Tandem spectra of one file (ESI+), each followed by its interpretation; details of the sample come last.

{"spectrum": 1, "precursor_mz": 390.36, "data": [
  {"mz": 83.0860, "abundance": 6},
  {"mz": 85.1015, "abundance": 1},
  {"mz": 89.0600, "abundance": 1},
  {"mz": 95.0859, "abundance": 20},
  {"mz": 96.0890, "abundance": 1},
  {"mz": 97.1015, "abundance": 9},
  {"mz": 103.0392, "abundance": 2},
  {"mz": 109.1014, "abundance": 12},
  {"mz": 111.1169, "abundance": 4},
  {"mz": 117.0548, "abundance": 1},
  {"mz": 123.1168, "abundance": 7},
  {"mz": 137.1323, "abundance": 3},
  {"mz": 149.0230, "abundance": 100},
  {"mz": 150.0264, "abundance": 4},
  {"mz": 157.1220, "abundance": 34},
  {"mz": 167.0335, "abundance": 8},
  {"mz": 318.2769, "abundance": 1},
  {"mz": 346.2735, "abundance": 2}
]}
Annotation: Low-mass fragments fit 123.1168 C9H15+, 109.1014 C8H13+, 97.1015 C7H13+, 95.0859 C7H11+, 83.0860 C6H11+. Elutes at 1167 s.

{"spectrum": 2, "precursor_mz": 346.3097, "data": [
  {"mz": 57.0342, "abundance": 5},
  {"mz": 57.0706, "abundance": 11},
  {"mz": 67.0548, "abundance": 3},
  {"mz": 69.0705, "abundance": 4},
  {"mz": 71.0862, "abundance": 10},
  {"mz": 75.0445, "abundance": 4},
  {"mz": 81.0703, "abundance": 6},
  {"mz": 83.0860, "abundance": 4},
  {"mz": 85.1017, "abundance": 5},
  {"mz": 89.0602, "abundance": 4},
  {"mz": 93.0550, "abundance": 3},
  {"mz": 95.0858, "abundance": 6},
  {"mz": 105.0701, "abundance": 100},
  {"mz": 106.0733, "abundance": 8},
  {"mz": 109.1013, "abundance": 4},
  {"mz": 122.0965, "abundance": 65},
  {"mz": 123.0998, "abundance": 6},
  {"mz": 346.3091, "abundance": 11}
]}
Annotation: Low-mass fragments fit 122.0965 C8H12N+, 105.0701 C8H9+, 95.0858 C7H11+, 85.1017 C6H13+, 81.0703 C6H9+, 71.0862 C5H11+. Elutes at 1143 s.

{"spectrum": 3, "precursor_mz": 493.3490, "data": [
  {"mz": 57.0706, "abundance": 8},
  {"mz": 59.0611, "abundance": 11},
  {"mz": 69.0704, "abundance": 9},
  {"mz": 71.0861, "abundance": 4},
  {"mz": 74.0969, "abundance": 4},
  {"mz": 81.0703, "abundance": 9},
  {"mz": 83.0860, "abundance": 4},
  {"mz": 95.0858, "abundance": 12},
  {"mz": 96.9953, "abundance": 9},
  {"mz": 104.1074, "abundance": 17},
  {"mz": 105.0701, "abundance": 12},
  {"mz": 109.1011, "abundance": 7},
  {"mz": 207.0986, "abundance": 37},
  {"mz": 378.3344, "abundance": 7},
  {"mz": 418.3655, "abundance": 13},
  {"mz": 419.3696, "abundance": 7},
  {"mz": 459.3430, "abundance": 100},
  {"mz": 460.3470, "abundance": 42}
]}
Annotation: Low-mass fragments fit 109.1011 C8H13+, 105.0701 C8H9+, 104.1074 C5H14NO+, 95.0858 C7H11+, 81.0703 C6H9+, 69.0704 C5H9+, 59.0611 C2H7N2+. Possible markers: 104.1074 (choline). Elutes at 1143 s.

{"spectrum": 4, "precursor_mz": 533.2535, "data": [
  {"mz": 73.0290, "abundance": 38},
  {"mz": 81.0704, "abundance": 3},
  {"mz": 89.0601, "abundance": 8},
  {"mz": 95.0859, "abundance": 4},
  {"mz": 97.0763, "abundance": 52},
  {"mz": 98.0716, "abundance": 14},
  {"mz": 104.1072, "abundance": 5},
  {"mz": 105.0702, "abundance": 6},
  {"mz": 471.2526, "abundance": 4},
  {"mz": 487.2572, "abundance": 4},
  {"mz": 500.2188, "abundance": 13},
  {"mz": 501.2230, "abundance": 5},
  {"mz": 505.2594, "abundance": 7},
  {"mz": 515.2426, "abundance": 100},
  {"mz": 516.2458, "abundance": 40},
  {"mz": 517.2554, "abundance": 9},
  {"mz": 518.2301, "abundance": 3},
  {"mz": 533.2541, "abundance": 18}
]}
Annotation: Low-mass fragments fit 105.0702 C8H9+, 98.0716 C4H8N3+, 97.0763 C5H9N2+, 89.0601 C4H9O2+, 73.0290 C3H5O2+. Elutes at 1178 s.

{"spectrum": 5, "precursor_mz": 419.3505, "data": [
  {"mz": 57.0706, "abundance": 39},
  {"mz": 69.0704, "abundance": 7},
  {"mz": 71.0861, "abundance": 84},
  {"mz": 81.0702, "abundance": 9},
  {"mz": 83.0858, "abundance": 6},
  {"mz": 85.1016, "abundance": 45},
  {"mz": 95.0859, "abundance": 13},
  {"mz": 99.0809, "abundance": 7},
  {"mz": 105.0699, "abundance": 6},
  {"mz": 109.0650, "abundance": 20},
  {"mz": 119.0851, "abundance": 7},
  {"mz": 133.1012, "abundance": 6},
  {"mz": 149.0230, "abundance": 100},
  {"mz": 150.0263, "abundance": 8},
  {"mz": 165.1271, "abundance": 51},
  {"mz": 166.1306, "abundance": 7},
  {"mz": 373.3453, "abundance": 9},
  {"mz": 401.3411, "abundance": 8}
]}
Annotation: Low-mass fragments fit 133.1012 C10H13+, 109.0650 C7H9O+, 105.0699 C8H9+, 99.0809 C6H11O+, 95.0859 C7H11+, 85.1016 C6H13+, 83.0858 C6H11+, 81.0702 C6H9+, 71.0861 C5H11+, 69.0704 C5H9+. Elutes at 1181 s.

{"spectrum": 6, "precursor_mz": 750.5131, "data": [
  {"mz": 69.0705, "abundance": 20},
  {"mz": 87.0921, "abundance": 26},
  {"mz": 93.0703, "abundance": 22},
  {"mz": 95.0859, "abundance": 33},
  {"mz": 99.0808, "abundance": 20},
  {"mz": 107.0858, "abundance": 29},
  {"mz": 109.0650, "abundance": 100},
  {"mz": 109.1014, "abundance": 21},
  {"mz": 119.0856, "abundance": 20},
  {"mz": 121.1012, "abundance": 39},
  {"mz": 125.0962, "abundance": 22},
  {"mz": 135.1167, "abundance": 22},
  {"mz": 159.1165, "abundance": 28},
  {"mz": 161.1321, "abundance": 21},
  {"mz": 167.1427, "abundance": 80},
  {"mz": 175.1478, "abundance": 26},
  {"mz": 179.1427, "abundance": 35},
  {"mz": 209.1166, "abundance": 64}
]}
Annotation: Low-mass fragments fit 135.1167 C10H15+, 125.0962 C8H13O+, 121.1012 C9H13+, 119.0856 C9H11+, 109.1014 C8H13+, 109.0650 C7H9O+, 107.0858 C8H11+, 99.0808 C6H11O+, 95.0859 C7H11+, 93.0703 C7H9+, 87.0921 C4H11N2+, 69.0705 C5H9+. Elutes at 1188 s.

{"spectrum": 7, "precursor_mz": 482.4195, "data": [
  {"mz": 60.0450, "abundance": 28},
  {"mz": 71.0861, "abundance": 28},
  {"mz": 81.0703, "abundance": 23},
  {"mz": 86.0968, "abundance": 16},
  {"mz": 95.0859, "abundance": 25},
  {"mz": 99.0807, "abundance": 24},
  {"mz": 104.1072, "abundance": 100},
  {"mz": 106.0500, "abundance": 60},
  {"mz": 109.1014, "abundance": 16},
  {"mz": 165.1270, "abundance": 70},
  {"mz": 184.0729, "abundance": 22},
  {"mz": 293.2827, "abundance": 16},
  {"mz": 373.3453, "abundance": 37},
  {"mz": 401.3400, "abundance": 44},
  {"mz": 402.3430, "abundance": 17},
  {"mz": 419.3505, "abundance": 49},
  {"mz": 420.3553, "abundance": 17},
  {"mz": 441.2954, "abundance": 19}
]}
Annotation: Low-mass fragments fit 109.1014 C8H13+, 106.0500 C3H8NO3+, 104.1072 C5H14NO+, 99.0807 C6H11O+, 95.0859 C7H11+, 86.0968 C5H12N+, 81.0703 C6H9+, 71.0861 C5H11+, 60.0450 C2H6NO+. Possible markers: 104.1072 (choline). Elutes at 1174 s.

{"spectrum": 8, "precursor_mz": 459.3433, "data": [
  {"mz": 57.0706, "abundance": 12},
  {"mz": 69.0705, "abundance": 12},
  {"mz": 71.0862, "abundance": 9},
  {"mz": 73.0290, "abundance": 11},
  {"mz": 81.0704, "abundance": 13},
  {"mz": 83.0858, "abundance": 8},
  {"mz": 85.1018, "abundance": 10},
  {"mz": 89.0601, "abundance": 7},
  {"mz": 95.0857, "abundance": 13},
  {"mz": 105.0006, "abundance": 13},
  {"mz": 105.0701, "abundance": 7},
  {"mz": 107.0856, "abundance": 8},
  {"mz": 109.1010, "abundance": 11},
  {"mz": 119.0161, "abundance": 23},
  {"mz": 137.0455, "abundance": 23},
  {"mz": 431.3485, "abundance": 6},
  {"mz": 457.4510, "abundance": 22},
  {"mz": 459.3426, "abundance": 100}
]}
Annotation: Low-mass fragments fit 109.1010 C8H13+, 107.0856 C8H11+, 105.0701 C8H9+, 95.0857 C7H11+, 89.0601 C4H9O2+, 85.1018 C6H13+, 83.0858 C6H11+, 81.0704 C6H9+, 73.0290 C3H5O2+, 71.0862 C5H11+, 69.0705 C5H9+. Possible markers: 89.0601 (polyethylene glycol unit). Elutes at 1166 s.

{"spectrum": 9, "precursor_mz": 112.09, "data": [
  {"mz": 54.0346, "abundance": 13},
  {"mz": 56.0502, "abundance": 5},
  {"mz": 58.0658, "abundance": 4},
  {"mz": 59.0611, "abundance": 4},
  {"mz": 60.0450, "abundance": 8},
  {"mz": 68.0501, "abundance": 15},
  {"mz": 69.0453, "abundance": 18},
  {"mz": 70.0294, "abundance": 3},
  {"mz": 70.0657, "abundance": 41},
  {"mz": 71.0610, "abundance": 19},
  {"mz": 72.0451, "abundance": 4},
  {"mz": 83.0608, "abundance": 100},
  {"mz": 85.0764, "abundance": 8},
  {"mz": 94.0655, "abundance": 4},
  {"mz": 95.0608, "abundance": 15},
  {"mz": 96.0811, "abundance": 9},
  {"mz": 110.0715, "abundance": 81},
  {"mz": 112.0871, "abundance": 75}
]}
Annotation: Unknown. Elutes at 1149 s.

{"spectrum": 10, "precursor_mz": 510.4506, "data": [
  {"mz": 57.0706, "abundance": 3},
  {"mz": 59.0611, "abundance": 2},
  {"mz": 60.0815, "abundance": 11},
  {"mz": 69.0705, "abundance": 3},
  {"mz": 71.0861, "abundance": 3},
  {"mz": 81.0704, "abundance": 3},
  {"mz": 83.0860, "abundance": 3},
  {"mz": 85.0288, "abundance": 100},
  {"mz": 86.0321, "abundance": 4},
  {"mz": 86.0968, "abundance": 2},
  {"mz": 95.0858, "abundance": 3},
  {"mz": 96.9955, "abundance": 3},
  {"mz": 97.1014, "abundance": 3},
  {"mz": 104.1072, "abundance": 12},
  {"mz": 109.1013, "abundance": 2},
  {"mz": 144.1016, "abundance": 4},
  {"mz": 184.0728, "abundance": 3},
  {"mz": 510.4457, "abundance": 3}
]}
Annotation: Low-mass fragments fit 104.1072 C5H14NO+, 85.0288 C4H5O2+, 60.0815 C3H10N+. Possible markers: 85.0288 (the acylcarnitine marker). Elutes at 1145 s.

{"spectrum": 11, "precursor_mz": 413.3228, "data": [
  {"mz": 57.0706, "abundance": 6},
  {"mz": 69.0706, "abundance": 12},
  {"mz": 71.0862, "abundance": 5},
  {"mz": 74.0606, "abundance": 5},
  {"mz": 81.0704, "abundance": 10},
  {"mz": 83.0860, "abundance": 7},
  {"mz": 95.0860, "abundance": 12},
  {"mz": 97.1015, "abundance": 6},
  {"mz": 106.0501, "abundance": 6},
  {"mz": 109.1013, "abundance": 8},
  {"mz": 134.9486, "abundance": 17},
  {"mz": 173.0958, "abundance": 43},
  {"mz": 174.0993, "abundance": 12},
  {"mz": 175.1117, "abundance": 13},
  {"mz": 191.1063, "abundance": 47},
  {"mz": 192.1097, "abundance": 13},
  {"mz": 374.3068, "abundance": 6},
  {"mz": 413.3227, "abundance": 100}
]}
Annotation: Low-mass fragments fit 109.1013 C8H13+, 106.0501 C3H8NO3+, 97.1015 C7H13+, 95.0860 C7H11+, 83.0860 C6H11+, 81.0704 C6H9+, 74.0606 C3H8NO+, 71.0862 C5H11+, 69.0706 C5H9+. Elutes at 1155 s.

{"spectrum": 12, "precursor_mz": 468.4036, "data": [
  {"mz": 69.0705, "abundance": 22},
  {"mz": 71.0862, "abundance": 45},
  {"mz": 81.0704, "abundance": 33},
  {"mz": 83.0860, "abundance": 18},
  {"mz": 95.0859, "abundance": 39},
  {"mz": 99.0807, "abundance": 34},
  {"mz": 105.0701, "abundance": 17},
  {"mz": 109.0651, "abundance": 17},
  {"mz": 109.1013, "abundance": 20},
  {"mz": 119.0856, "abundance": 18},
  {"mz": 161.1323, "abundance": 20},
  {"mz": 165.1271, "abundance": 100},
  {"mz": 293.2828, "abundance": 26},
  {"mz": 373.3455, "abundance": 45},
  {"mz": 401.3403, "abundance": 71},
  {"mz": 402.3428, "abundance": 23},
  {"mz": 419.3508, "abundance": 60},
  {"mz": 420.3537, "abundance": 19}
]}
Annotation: Low-mass fragments fit 119.0856 C9H11+, 109.1013 C8H13+, 109.0651 C7H9O+, 105.0701 C8H9+, 99.0807 C6H11O+, 95.0859 C7H11+, 83.0860 C6H11+, 81.0704 C6H9+, 71.0862 C5H11+, 69.0705 C5H9+. Elutes at 1175 s.

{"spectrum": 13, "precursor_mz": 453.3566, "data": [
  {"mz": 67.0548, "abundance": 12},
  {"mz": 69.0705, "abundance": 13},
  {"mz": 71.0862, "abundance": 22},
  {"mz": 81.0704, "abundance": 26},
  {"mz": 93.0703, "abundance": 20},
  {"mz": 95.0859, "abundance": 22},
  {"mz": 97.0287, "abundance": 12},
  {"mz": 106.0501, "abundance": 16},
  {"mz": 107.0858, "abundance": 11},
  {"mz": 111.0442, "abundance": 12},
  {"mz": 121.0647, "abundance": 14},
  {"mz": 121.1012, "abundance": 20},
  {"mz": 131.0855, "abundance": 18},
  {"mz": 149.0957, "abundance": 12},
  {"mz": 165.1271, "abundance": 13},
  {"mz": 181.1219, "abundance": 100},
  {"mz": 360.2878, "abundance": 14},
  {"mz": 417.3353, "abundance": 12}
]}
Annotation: Low-mass fragments fit 131.0855 C10H11+, 121.1012 C9H13+, 121.0647 C8H9O+, 111.0442 C6H7O2+, 107.0858 C8H11+, 106.0501 C3H8NO3+, 97.0287 C5H5O2+, 95.0859 C7H11+, 93.0703 C7H9+, 81.0704 C6H9+, 71.0862 C5H11+, 69.0705 C5H9+, 67.0548 C5H7+. Elutes at 1139 s.

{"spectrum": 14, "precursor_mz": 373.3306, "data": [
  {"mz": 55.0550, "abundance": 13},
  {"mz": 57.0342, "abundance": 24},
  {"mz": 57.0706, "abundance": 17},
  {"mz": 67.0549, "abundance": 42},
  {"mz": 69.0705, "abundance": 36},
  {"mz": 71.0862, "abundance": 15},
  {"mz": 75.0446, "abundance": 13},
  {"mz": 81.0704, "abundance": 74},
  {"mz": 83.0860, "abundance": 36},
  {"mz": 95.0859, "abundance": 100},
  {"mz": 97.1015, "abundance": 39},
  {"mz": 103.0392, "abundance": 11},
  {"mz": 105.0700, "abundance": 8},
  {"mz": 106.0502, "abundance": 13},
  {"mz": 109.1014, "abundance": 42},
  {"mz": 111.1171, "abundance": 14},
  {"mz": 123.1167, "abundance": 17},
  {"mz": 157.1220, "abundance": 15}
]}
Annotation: Low-mass fragments fit 123.1167 C9H15+, 111.1171 C8H15+, 109.1014 C8H13+, 106.0502 C3H8NO3+, 105.0700 C8H9+, 103.0392 C4H7O3+, 97.1015 C7H13+, 95.0859 C7H11+, 83.0860 C6H11+, 81.0704 C6H9+, 75.0446 C3H7O2+, 71.0862 C5H11+, 69.0705 C5H9+, 67.0549 C5H7+. Elutes at 1169 s.

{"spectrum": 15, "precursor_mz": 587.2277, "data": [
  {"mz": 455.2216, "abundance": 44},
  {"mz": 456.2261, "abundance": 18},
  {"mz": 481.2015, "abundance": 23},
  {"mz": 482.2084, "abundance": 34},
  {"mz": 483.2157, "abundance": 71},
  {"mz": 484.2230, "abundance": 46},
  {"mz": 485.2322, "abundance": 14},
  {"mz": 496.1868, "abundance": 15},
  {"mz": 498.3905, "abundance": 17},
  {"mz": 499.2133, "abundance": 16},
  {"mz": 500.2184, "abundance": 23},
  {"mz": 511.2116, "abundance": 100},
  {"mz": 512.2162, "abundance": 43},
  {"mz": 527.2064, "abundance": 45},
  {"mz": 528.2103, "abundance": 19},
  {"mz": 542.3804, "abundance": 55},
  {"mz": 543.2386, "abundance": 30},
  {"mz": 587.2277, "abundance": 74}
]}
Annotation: Not annotated. Elutes at 1153 s.

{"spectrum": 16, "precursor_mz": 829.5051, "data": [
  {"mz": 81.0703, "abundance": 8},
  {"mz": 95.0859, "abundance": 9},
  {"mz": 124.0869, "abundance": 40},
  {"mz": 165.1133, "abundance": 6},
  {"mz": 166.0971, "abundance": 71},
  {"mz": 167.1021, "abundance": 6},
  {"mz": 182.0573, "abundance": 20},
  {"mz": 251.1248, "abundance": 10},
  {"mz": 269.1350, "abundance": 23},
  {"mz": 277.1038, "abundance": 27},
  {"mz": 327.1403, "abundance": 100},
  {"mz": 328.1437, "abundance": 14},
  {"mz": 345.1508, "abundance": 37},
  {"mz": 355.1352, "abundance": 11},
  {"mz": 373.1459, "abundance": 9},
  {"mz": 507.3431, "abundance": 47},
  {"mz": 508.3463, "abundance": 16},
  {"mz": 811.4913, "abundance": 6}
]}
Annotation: Low-mass fragments fit 124.0869 C6H10N3+, 95.0859 C7H11+, 81.0703 C6H9+. Elutes at 1163 s.

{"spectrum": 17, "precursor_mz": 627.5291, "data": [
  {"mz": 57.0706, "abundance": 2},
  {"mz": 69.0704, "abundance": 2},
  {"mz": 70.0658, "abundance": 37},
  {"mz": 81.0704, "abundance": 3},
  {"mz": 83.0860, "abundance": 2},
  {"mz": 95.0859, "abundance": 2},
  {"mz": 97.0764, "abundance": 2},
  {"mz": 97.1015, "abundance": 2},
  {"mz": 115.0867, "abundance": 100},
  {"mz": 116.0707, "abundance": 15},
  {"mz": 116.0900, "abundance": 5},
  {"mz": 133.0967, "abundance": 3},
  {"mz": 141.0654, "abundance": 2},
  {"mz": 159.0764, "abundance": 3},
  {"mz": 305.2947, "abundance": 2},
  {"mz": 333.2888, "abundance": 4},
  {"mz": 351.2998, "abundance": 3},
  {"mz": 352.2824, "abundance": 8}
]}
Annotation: Low-mass fragments fit 116.0707 C5H10NO2+, 115.0867 C5H11N2O+, 70.0658 C4H8N+. Possible markers: 70.0658 (proline immonium). Elutes at 1144 s.

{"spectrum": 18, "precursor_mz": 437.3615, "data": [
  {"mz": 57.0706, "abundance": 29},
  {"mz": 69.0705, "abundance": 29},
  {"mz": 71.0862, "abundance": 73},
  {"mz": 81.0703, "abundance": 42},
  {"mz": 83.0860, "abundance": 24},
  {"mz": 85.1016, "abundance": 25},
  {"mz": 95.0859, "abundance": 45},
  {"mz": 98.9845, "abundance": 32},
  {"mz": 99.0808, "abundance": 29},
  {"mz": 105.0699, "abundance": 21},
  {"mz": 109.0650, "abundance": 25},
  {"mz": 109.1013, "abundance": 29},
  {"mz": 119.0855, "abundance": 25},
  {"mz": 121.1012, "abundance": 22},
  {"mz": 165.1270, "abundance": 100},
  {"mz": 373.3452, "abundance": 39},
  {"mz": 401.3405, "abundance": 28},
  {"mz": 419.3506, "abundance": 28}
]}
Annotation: Low-mass fragments fit 121.1012 C9H13+, 119.0855 C9H11+, 109.1013 C8H13+, 109.0650 C7H9O+, 105.0699 C8H9+, 99.0808 C6H11O+, 95.0859 C7H11+, 85.1016 C6H13+, 83.0860 C6H11+, 81.0703 C6H9+, 71.0862 C5H11+, 69.0705 C5H9+. Elutes at 1166 s.

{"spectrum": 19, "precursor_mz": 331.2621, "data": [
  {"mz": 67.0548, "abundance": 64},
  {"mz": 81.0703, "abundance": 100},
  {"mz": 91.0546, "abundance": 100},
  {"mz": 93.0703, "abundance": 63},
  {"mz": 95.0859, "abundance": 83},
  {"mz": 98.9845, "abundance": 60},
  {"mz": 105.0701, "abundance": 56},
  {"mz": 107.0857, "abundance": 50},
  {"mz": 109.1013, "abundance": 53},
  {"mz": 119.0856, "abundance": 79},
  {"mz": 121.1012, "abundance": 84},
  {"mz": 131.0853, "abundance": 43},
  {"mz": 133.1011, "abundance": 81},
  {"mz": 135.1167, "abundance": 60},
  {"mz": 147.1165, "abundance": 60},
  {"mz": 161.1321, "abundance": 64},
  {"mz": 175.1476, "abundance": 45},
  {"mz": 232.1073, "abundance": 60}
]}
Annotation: Low-mass fragments fit 133.1011 C10H13+, 121.1012 C9H13+, 119.0856 C9H11+, 109.1013 C8H13+, 107.0857 C8H11+, 105.0701 C8H9+, 95.0859 C7H11+, 93.0703 C7H9+, 91.0546 C7H7+, 81.0703 C6H9+, 67.0548 C5H7+. Possible markers: 91.0546 (benzyl or tropylium). Elutes at 1180 s.

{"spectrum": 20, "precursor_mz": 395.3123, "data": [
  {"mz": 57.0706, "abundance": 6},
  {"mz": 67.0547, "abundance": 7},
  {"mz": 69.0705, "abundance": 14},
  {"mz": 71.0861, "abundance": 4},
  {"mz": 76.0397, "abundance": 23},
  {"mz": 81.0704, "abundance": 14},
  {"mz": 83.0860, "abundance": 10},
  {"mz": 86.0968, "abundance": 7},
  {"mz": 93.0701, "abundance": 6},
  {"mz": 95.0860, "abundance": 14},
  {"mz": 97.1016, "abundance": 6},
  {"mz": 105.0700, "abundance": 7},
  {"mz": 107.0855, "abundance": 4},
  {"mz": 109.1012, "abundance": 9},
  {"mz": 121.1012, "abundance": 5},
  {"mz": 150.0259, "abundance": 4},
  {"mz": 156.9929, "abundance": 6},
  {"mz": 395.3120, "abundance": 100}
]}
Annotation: Low-mass fragments fit 121.1012 C9H13+, 109.1012 C8H13+, 107.0855 C8H11+, 105.0700 C8H9+, 97.1016 C7H13+, 95.0860 C7H11+, 93.0701 C7H9+, 86.0968 C5H12N+, 83.0860 C6H11+, 81.0704 C6H9+, 76.0397 C2H6NO2+, 71.0861 C5H11+, 69.0705 C5H9+, 67.0547 C5H7+. Possible markers: 86.0968 (leucine or isoleucine immonium). Elutes at 1162 s.

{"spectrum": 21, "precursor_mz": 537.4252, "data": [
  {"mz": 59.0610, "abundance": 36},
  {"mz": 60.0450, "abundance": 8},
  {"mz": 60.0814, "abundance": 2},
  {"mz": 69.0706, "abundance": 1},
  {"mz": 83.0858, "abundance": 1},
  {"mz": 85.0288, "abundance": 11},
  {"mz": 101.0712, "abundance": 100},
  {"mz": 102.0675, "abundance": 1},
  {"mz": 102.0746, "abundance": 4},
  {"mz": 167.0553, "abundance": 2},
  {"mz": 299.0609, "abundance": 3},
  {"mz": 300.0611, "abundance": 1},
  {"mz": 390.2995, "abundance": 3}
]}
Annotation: Low-mass fragments fit 101.0712 C4H9N2O+, 85.0288 C4H5O2+, 60.0450 C2H6NO+, 59.0610 C2H7N2+. Elutes at 1174 s.

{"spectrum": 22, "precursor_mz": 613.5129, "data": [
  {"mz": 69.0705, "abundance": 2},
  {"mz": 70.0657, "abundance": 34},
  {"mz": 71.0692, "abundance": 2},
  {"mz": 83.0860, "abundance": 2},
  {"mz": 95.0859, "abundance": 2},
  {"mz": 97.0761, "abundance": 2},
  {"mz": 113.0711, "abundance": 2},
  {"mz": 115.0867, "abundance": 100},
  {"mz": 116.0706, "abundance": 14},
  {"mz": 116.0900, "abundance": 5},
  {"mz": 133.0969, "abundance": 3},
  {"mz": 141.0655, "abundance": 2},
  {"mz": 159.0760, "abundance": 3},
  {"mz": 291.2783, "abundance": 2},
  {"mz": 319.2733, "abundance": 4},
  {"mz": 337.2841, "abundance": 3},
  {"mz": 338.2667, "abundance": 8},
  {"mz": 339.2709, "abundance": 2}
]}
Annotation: Low-mass fragments fit 116.0706 C5H10NO2+, 115.0867 C5H11N2O+, 70.0657 C4H8N+. Possible markers: 70.0657 (proline immonium). Elutes at 1180 s.

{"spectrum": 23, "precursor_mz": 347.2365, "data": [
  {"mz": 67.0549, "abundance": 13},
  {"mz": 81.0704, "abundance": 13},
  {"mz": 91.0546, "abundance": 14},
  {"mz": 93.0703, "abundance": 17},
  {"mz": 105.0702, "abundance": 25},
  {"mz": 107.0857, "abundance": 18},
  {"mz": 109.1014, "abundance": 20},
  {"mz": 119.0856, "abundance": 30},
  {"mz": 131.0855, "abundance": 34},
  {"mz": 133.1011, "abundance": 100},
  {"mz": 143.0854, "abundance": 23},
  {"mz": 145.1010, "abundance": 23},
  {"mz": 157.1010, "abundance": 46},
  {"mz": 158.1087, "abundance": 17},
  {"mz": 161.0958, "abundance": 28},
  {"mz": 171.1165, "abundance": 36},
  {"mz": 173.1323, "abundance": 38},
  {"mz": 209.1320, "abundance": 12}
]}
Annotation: Low-mass fragments fit 133.1011 C10H13+, 131.0855 C10H11+, 119.0856 C9H11+, 109.1014 C8H13+, 107.0857 C8H11+, 105.0702 C8H9+, 93.0703 C7H9+, 91.0546 C7H7+, 81.0704 C6H9+, 67.0549 C5H7+. Elutes at 1158 s.

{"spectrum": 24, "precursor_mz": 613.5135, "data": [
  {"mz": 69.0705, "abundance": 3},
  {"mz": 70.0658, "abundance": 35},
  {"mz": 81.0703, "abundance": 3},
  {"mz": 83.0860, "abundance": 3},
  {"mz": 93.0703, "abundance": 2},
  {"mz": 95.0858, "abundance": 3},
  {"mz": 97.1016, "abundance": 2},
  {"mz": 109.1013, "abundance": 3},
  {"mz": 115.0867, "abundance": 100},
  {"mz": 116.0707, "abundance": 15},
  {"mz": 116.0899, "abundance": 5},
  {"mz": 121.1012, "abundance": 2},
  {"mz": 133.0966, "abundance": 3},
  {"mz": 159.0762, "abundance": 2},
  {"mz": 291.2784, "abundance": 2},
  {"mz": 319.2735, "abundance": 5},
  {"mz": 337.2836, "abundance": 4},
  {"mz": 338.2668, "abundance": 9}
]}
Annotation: Low-mass fragments fit 116.0707 C5H10NO2+, 115.0867 C5H11N2O+, 70.0658 C4H8N+. Possible markers: 70.0658 (proline immonium). Elutes at 1147 s.

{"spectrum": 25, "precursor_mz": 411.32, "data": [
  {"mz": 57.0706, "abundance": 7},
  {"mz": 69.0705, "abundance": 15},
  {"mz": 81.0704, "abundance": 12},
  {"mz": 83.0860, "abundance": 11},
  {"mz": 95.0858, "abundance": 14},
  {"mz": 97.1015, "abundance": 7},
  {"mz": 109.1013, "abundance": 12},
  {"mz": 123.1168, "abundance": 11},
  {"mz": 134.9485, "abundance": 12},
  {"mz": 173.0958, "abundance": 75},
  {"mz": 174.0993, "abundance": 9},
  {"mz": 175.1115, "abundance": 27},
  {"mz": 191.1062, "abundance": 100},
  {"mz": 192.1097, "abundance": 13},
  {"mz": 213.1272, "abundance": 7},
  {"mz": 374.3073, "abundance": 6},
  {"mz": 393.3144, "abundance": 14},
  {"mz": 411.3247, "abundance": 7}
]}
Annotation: Low-mass fragments fit 123.1168 C9H15+, 109.1013 C8H13+, 97.1015 C7H13+, 95.0858 C7H11+, 83.0860 C6H11+, 81.0704 C6H9+, 69.0705 C5H9+. Elutes at 1157 s.

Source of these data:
Organism or sample type: Nostoc punctiforme
MS platform: Q Exactive
Preparation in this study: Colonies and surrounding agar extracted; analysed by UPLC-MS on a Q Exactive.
Strain: ATCC 29133 (PCC 73102)
Medium: BG11 agar (with nitrogen)
Extract: colony and surrounding agar
Genotype: wild type
Data set: Nostoc punctiforme ATCC 29133
